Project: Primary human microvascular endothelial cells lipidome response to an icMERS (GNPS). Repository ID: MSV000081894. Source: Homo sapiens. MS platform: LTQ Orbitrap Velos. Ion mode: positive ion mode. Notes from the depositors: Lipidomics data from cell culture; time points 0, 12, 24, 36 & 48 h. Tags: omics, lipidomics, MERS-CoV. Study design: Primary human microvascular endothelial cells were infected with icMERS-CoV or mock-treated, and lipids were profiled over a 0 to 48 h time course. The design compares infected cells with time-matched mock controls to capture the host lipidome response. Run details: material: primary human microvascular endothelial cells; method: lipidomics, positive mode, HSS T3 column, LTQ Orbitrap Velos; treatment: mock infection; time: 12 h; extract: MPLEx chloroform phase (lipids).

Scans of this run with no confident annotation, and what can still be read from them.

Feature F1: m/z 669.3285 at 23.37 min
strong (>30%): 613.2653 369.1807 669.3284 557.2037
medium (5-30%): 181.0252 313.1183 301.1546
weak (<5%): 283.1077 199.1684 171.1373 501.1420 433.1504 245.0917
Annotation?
Mass differences fit C4H8 to 613.2653. Ranked ion formulas (unconfirmed): C41H46N2NaO5+, score 0.09. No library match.

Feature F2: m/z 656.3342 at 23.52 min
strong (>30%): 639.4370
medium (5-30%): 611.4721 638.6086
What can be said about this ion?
Tentative composition C33H54NO8P2+. What was isolated is the M+2 isotope of that ion.

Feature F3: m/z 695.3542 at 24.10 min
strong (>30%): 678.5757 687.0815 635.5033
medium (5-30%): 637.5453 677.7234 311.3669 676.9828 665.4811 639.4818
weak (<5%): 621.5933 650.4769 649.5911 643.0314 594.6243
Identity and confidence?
Tentative composition C35H57N2O8P2+. This ion alone may not settle the call. Some main peaks are unassigned, so the spectrum may be mixed.

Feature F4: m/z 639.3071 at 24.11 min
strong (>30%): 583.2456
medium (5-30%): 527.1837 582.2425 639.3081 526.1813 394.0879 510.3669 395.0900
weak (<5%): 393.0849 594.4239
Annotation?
Mass differences fit C4H8 to 583.2456. No confident formula. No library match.

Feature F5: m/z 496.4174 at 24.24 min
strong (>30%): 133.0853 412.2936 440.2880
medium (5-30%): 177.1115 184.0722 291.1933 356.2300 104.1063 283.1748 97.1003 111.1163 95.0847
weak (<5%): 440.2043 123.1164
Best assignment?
C26H58NO7+; most likely C26H54O7 as [M+NH4]+. No structure assigned.

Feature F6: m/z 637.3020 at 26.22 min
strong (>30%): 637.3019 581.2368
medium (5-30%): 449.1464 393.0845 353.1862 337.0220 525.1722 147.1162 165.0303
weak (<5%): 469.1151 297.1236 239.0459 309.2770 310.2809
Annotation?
Tentative composition C33H51O8P2+.
Possible structures for C33H50O8P2 [M+H]+ (probability): CC(C)(C)c1ccc(OP2(=O)OCC3(CO2)COP(=O)(Oc2ccc(C(C)(C)C)cc2C(C)(C)C)OC3)c(C(C)(C)C)c1 41% | none of these 59%
Annotated peaks: 147.1162 C11H15+ | 165.0303 C5H10O4P+ | 239.0459 C11H12O4P+ | 297.1236 C15H22O4P+ | 309.2770 C20H37O2+ | 337.0220 C11H15O8P2+ | 353.1862 C19H30O4P+ | 393.0845 C15H23O8P2+ | 449.1464 C19H31O8P2+ | 469.1151 C21H27O8P2+ | 637.3019 precursor

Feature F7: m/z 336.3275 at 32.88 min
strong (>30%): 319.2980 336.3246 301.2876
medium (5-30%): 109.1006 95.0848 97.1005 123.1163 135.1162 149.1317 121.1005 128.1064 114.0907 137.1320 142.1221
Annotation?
Small ions: 142.1221 C8H16NO+, 137.1320 C10H17+, 135.1162 C10H15+, 128.1064 C7H14NO+, 123.1163 C9H15+, 121.1005 C9H13+, 114.0907 C6H12NO+, 109.1006 C8H13+, 97.1005 C7H13+, 95.0848 C7H11+. No confident formula. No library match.

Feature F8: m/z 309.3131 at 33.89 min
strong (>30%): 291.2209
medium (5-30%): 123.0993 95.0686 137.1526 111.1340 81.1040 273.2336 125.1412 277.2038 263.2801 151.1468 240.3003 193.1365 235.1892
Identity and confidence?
The ion is C21H41O+. This scan alone may not settle the call.

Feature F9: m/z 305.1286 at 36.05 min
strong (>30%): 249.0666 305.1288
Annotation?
Tentative composition C18H22ClO2+.
Annotated peaks: 249.0666 C14H14ClO2+ (C4H8 lost) | 305.1288 precursor

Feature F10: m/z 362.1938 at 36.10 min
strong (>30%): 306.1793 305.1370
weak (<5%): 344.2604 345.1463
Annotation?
Tentative composition C21H30O3P+. What was isolated is the M+1 isotope of that ion.

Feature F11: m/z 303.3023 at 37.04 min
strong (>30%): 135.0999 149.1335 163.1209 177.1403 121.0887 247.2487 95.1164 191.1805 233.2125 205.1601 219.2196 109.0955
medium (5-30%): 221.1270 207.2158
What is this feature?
The ion is C22H39+. This scan alone may not settle the call. Some main peaks are unassigned, so the spectrum may be mixed.

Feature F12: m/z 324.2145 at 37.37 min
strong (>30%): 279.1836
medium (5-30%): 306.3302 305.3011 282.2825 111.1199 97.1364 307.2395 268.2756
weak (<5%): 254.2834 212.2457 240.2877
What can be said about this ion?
Tentative composition C18H30NO4+. This scan alone may not settle the call.

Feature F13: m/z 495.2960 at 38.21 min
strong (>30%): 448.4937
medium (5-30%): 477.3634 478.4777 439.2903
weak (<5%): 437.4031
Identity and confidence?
Tentative composition C29H45NaO3P+. This ion alone may not settle the call.

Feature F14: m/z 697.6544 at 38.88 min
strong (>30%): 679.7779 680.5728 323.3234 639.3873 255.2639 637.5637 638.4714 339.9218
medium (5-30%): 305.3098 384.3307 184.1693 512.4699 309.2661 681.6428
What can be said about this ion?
Tentative composition C44H86N2NaO2+. This ion alone may not settle the call. Some main peaks are unassigned, so the spectrum may be mixed.

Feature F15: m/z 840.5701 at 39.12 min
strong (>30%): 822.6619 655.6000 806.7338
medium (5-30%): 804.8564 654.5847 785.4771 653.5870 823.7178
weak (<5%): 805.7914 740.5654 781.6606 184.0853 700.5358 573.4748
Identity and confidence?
Tentative composition C46H83NO10P+. Some main peaks are unassigned, so the spectrum may be mixed.

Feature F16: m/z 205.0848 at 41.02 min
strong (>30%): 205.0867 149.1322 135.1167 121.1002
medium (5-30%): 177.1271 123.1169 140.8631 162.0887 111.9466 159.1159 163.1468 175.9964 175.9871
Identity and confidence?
No confident formula. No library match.

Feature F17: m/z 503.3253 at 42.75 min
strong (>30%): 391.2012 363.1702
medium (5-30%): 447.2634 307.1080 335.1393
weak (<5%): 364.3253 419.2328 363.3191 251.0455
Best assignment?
[M+H]+ of C30H47O4P; best candidate, uncertain: bis(2,4-ditert-butylphenyl) ethyl phosphate, CCOP(=O)(Oc1ccc(C(C)(C)C)cc1C(C)(C)C)Oc1ccc(C(C)(C)C)cc1C(C)(C)C. Likely class: Organic phosphoric acids and derivatives.
Possible structures for C30H47O4P [M+H]+ (probability): bis(2,4-ditert-butylphenyl) ethyl phosphate, CCOP(=O)(Oc1ccc(C(C)(C)C)cc1C(C)(C)C)Oc1ccc(C(C)(C)C)cc1C(C)(C)C 65% | none of these 35%
Annotated peaks: 307.1080 C16H20O4P+ | 335.1393 C18H24O4P+ | 363.1702 C20H28O4P+ | 391.2012 C22H32O4P+ | 447.2634 C26H40O4P+ (C4H8 lost)

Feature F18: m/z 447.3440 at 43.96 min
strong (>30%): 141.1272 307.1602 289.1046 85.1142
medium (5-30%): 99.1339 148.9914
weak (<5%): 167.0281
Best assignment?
Tentative composition C28H47O4+. Some main peaks are unassigned, so the spectrum may be mixed.

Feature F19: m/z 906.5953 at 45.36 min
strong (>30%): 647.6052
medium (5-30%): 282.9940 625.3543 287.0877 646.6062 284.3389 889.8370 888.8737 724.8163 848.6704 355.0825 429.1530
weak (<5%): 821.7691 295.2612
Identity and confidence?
Tentative composition C47H87NO13P+. What was isolated is the M+2 isotope of that ion.

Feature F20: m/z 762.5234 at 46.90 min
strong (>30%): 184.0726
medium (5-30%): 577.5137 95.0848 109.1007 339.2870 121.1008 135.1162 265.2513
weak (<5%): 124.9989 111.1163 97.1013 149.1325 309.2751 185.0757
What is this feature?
C40H77NO10P+; most likely C40H76NO10P as [M+H]+. No structure assigned. Likely class: Glycerophospholipids.
Annotated peaks: 95.0848 C7H11+ | 97.1013 C7H13+ | 109.1007 C8H13+ | 111.1163 C8H15+ | 121.1008 C9H13+ | 124.9989 C2H6O4P+ | 135.1162 C10H15+ | 184.0726 C5H15NO4P+ | 265.2513 C18H33O+ | 339.2870 C21H39O3+

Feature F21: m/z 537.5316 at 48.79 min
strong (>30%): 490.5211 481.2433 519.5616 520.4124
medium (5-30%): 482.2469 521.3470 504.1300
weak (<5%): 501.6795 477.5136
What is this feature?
Tentative composition C34H69N2O2+. This scan alone may not settle the call.

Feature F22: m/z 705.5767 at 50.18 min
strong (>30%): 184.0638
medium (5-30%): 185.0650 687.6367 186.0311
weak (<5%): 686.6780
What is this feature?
Tentative composition C40H82O7P+. This scan alone may not settle the call.

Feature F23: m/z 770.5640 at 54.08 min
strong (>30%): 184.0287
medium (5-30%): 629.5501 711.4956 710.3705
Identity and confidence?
Tentative composition C43H81NO8P+.

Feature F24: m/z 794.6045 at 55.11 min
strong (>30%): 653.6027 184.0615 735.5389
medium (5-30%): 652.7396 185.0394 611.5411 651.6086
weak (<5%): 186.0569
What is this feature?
Tentative composition C46H85NO7P+. This scan alone may not settle the call.

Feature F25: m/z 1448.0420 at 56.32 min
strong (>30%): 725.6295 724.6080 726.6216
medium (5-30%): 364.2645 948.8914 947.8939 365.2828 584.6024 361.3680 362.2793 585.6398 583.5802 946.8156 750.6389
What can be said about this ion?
Tentative composition C82H149N2O14P2+. This ion alone may not settle the call. Some main peaks are unassigned, so the spectrum may be mixed.

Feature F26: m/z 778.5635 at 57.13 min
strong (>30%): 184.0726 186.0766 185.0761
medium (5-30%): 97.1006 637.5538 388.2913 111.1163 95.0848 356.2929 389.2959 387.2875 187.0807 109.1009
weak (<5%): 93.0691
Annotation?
Small ions: 111.1163 C8H15+, 109.1009 C8H13+, 97.1006 C7H13+, 95.0848 C7H11+. No confident formula. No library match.

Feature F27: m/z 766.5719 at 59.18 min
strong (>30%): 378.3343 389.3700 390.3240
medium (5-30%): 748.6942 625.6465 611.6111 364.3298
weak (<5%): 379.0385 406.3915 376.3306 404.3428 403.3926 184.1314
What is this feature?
Tentative composition C44H81NO7P+. This scan alone may not settle the call.
Annotated peaks: 378.3343 C24H44NO2+ | 611.6111 C43H79O+

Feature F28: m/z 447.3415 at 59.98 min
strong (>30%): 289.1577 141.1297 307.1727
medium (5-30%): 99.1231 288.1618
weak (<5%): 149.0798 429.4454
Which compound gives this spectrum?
Tentative composition C26H48NaO4+. Some main peaks are unassigned, so the spectrum may be mixed.

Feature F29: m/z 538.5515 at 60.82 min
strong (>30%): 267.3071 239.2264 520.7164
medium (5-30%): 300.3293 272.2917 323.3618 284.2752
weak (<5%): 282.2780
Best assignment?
The ion is C35H72NO2+. This scan alone may not settle the call.
